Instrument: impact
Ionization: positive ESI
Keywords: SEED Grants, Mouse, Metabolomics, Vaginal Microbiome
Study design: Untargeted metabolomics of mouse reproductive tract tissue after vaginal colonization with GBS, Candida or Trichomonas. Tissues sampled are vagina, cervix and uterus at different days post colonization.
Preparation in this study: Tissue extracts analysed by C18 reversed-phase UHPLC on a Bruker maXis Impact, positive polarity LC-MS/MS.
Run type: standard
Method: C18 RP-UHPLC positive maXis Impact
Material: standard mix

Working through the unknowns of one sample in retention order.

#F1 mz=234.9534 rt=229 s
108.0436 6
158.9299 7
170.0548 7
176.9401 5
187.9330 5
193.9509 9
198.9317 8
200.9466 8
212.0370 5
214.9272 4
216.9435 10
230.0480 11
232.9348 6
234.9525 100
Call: Reads as inorganic or metal-containing ion. Estimated probability 0.80.

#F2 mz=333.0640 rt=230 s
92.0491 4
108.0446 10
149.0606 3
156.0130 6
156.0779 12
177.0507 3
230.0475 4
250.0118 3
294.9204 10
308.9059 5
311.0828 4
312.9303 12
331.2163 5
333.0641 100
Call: [M+Na]+ of C12H14N4O4S; best candidate, uncertain: Sulfadimethoxine, COc1cc(NS(=O)(=O)c2ccc(N)cc2)nc(OC)n1.

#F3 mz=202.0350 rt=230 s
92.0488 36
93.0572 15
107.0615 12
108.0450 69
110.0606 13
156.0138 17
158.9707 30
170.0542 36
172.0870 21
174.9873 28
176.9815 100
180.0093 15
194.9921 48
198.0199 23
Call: Reads as inorganic or metal-containing ion. A better scan would help confirm this. Estimated probability 0.78.

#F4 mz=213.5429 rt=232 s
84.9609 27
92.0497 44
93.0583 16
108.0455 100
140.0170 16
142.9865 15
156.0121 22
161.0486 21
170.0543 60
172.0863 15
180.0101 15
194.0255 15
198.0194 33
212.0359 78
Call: Unassigned.

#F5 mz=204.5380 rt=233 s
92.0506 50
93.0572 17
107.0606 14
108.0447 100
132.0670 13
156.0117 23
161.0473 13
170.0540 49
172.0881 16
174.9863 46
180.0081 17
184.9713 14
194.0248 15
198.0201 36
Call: No annotation.

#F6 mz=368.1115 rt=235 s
58.9617 9
204.9756 5
243.9355 4
247.9355 7
248.9411 4
299.8997 6
302.8865 4
306.9040 5
308.9145 6
329.8894 8
350.1014 100 C18H17NNaO5+ loss of H2O
351.1046 23
352.8741 4
368.1114 98 C18H19NNaO6+ precursor
Call: C18H19NNaO6+; most likely C18H19NO6 as [M+Na]+. No structure assigned. This ion alone may not settle the call. Estimated probability 0.79.

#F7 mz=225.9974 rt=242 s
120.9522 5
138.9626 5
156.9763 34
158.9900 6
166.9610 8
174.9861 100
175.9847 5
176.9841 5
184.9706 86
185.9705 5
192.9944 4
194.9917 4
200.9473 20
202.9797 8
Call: Reads as inorganic or metal-containing ion. Estimated probability 0.80.

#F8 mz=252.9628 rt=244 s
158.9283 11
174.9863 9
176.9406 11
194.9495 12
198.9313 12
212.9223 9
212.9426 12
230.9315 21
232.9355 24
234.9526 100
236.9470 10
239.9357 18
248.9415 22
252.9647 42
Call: Reads as inorganic or metal-containing ion. Estimated probability 0.80.
